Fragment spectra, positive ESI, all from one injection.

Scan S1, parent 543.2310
(498.2304,0.09)
(497.2267,1.00) C25H34N2NaO7+ (CH2O2 lost)
(453.2007,0.10)
(409.1748,0.04)
(365.1488,0.05)
(321.1217,0.09) C17H18N2NaO3+
(303.1107,0.11) C17H16N2NaO2+
(277.0953,0.37) C15H14N2NaO2+
(259.0849,0.06) C15H12N2NaO+
(251.0800,0.23) C13H12N2NaO2+
(233.0695,0.47)
(207.0540,0.26)
(189.0433,0.14) C11H6N2Na+
(163.0277,0.14)
ID: Tentative composition C26H36N2NaO9+. Another ion of the same compound would help confirm this. (p = 0.71). Elutes at 164 s.

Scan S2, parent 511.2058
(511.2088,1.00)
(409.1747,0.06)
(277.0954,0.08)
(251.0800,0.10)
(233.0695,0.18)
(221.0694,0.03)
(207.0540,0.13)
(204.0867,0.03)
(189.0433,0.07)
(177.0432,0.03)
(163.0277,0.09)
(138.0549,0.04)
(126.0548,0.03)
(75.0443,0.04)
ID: By mass alone: 138.0549 C7H8NO2+, 126.0548 C6H8NO2+, 75.0443 C3H7O2+. Elutes at 165 s.

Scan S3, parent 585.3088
(585.3094,1.00) C24H50NaO14+ (precursor)
(568.3019,0.02)
(567.2982,0.18) C24H48NaO13+ (H2O lost)
(393.2096,0.05) C16H34NaO9+
(349.1824,0.05) C14H30NaO8+
(305.1571,0.05) C12H26NaO7+
(303.1408,0.01) C12H24NaO7+
(261.1297,0.06)
(217.1042,0.02) C8H18NaO5+
(133.0857,0.02)
(102.0912,0.03)
(89.0598,0.04) C4H9O2+
(87.0441,0.02) C4H7O2+
(70.0653,0.01)
ID: Tentative composition C24H50NaO14+. Another ion of the same compound would help confirm this. (p = 0.69). Elutes at 168 s.

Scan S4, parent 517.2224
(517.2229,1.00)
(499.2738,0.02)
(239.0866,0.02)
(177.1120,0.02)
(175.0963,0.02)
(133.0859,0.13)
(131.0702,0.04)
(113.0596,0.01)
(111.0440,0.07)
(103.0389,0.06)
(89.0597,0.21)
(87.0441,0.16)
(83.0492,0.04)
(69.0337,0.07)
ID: Tentative formulas, best first: C31H33O7+ 0.65; C19H37N2O14+ 0.30. Top candidate: [M+H]+ of C31H32O7. Under C31H33O7+: fragment formulas: 175.0963 C8H15O4+, 131.0702 C6H11O3+, 113.0596 C6H9O2+, 111.0440 C6H7O2+, 103.0389 C4H7O3+, 87.0441 C4H7O2+, 83.0492 C5H7O+, 69.0337 C4H5O+. Elutes at 167 s.

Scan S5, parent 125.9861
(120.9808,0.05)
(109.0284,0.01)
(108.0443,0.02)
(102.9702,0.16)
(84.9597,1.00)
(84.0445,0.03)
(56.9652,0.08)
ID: Reads as calcium adduct ion (CaC3H4NO2+). (p = 0.65). Elutes at 166 s.

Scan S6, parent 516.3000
(499.2752,0.13) C22H43O12+ (NH3 lost)
(195.1225,0.07) C8H19O5+
(177.1122,0.12) C8H17O4+
(173.0808,0.09) C8H13O4+
(155.0702,0.21) C8H11O3+
(133.0859,0.53)
(129.0544,0.07) C6H9O3+
(125.0597,0.09) C7H9O2+
(111.0440,0.21) C6H7O2+
(99.0440,0.33) C5H7O2+
(89.0597,1.00) C4H9O2+
(87.0441,0.39) C4H7O2+
(83.0492,0.09) C5H7O+
(69.0338,0.14) C4H5O+
ID: Tentative composition C22H46NO12+. (p = 0.69). Elutes at 163 s.
Chance of each structure for C22H42O12 [M+NH4]+: OCCOCCOCCOCCOC1COC2C(OCCOCCOCCOCCO)COC12 28% | O=C(CCCCC(=O)OCCOCCOCCOCCO)OCCOCCOCCOCCO 6% | OCCOCCOCCOCCOCCOC1COC2C(OCCOCCOCCO)COC12 (in silico) 3% | something else 63%

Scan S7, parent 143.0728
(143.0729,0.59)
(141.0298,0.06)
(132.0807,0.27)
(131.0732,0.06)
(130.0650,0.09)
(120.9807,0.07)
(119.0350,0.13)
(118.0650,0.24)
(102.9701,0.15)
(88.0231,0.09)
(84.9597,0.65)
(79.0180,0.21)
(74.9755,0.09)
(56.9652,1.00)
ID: By mass alone: 130.0650 C9H8N+. Elutes at 163 s.

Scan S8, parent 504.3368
(504.3377,0.03) C22H50NO11+ (precursor)
(459.2798,0.10) C20H43O11+ (C2H7N lost)
(415.2538,0.02)
(283.1740,0.01)
(221.1386,0.04)
(177.1121,0.20) C8H17O4+
(175.0963,0.02)
(134.0892,0.02)
(133.0859,0.71)
(131.0704,0.03)
(90.0629,0.02)
(89.0597,1.00) C4H9O2+
(87.0441,0.07) C4H7O2+
(73.0650,0.01)
ID: [M+NH4]+ of C22H46O11; best candidate, uncertain: CCOCCOCCOCCOCCOCCOCCOCCOCCOCCOCCO. (p = 0.64). Elutes at 163 s.
Chance of each structure for C22H46O11 [M+NH4]+: CCOCCOCCOCCOCCOCCOCCOCCOCCOCCOCCO 64% | OCCOCCOCCOCCOCCCCOCCOCCOCCOCCOCCO 3% | something else 33%

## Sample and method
Organism: Homo sapiens
Acquired on: Q Exactive
Study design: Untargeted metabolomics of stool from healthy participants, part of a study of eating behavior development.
This injection: extract: ethanol-water (9:1); material: stool; clinical group: healthy; method: C18 RP-UHPLC, Q Exactive, positive mode
Project: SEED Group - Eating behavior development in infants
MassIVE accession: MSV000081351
